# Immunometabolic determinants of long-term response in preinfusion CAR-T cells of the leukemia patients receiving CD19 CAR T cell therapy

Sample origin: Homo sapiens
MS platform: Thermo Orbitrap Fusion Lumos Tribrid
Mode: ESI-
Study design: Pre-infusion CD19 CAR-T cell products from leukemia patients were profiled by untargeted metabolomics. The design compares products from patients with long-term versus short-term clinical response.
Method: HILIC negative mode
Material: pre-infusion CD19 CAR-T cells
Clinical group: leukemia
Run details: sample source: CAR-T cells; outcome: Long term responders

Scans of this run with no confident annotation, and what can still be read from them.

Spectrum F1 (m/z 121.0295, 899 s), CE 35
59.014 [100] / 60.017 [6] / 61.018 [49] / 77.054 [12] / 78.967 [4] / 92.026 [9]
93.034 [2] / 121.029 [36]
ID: Likely formula C7H6O2 ([M-H]-, ion C7H5O2-).

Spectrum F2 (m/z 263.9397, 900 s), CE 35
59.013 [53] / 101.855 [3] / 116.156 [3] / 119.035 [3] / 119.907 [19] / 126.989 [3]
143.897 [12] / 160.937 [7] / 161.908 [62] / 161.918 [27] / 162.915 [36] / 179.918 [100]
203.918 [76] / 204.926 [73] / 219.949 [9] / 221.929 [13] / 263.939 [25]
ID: Likely inorganic or metal-containing ion. The spectrum may be mixed.

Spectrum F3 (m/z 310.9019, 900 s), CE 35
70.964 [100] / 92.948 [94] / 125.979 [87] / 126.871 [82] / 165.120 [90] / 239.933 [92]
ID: Likely inorganic or metal-containing ion.
